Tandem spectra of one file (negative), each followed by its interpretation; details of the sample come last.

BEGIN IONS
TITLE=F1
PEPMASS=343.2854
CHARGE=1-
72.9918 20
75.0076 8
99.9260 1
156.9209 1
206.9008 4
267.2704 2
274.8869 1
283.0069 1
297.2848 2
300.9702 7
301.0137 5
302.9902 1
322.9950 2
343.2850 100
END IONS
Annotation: Ion formula probably C20H39O4-. Likely class: Fatty Acyls. This scan alone may not settle the call. Confidence 0.88. Elutes at 619 s. Energy setting: 40.
Peaks: 72.9918 C2HO3-; 75.0076 C2H3O3-; 343.2850 precursor

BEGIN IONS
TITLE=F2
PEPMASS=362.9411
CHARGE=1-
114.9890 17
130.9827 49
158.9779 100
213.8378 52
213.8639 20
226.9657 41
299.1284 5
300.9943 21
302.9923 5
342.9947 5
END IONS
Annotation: Reads as inorganic or metal-containing ion. Confidence 0.80. Elutes at 619 s. Energy setting: 40.

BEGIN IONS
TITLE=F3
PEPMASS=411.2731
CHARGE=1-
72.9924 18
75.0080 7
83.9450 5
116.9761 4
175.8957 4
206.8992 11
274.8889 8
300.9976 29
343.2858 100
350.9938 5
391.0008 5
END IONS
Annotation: Ion formula probably C21H40NaO6-. This ion alone may not settle the call. Elutes at 620 s. Energy setting: 40.

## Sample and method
Organism or sample type: Triticum aestivum
MS platform: Thermo Q Exactive HF-X Orbitrap
This injection: method: negative polarity, C18; extract: 80% methanol; material: grain; strain: Zhoumai 22; cultivar: ZM22; chromatography: Reversed phase; Thermo Hypersil GOLD C18 (100 x 2.1mm, 1.9um)
Project: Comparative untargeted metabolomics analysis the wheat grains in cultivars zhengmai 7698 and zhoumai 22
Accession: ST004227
